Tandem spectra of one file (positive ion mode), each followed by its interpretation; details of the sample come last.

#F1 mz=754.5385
[81.0701 2347] "C6H9+"; [93.0701 1823] "C7H9+"; [95.0855 1942] "C7H11+"; [105.0702 648] "C8H9+"; [107.0858 700] "C8H11+"; [109.1013 557] "C8H13+"; [113.0003 552] "CH6O4P+"; [121.1015 772] "C9H13+"; [169.0265 1470] "C4H10O5P+"; [597.4890 10000] "C39H65O4+"
ID: Likely the lipid PA 39:5 (C42H73O8P, [M+NH4]+). Retention time: 448 s.

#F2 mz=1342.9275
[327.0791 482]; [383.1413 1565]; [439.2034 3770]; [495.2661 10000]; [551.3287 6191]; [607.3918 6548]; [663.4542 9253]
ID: Ion formula probably C84H130NO8P2+. Another ion of the same compound would help confirm this. Much of the strong signal is not assigned to this ion. Retention time: 456 s.

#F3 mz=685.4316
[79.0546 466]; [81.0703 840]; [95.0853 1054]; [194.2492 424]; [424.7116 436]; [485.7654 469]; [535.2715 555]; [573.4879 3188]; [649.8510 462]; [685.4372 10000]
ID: Small ions: 95.0853 C7H11+, 81.0703 C6H9+, 79.0546 C6H7+. Retention time: 457 s.

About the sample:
Source: Cucumis melo
Acquired on: q-exactive
Sample: time: 45 days plant; material: stem; treatment: untreated seeds (control)
Study: Bacterized plants 2 - control and 3610
